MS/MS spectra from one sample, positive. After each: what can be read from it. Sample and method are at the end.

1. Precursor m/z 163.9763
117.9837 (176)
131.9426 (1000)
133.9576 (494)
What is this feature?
Reads as inorganic or metal-containing ion. A better scan would help confirm this. Retention 16.2 min.

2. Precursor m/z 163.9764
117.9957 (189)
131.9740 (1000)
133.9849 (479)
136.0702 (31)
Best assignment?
Reads as inorganic or metal-containing ion. A better scan would help confirm this. Retention 16.2 min.

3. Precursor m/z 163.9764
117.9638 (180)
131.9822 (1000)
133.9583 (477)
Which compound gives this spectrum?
Reads as inorganic or metal-containing ion. Retention 16.1 min.

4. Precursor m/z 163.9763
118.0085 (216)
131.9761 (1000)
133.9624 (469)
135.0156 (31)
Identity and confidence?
Reads as inorganic or metal-containing ion. A better scan would help confirm this. Retention 16.2 min.

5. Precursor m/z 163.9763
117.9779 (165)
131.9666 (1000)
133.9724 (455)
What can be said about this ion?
Reads as inorganic or metal-containing ion. A better scan would help confirm this. Retention 16.3 min.

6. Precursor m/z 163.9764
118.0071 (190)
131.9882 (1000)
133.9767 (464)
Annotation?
Reads as inorganic or metal-containing ion. A better scan would help confirm this. Retention 16.1 min.

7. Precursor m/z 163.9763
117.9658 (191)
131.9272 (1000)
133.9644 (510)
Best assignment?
Reads as inorganic or metal-containing ion. A better scan would help confirm this. Retention 16.3 min.

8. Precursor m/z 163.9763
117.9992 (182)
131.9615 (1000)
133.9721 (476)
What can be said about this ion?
Reads as inorganic or metal-containing ion. A better scan would help confirm this. Retention 16.1 min.

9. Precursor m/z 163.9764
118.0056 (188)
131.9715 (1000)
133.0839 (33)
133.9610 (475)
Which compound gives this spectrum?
Reads as inorganic or metal-containing ion. A better scan would help confirm this. Retention 16.0 min.

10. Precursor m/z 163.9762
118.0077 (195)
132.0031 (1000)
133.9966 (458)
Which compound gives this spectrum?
Reads as inorganic or metal-containing ion. A better scan would help confirm this. Retention 16.2 min.

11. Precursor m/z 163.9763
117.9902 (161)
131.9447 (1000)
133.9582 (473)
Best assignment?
Reads as inorganic or metal-containing ion. Retention 16.1 min.

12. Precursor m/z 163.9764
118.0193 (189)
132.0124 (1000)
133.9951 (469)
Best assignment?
Reads as inorganic or metal-containing ion. A better scan would help confirm this. Retention 16.1 min.

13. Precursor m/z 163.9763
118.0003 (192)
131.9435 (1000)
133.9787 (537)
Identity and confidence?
Reads as inorganic or metal-containing ion. A better scan would help confirm this. Retention 16.2 min.

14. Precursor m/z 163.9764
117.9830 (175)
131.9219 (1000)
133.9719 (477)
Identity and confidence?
Reads as inorganic or metal-containing ion. A better scan would help confirm this. Retention 16.1 min.

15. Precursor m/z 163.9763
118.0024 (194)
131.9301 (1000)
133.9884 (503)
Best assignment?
Reads as inorganic or metal-containing ion. A better scan would help confirm this. Retention 16.0 min.

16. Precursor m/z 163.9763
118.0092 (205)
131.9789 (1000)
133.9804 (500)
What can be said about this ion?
Reads as inorganic or metal-containing ion. A better scan would help confirm this. Retention 16.2 min.

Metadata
Instrument: LTQ Orbitrap Velos (Thermo Scientific)
Run details: run type: pooled QC
Study: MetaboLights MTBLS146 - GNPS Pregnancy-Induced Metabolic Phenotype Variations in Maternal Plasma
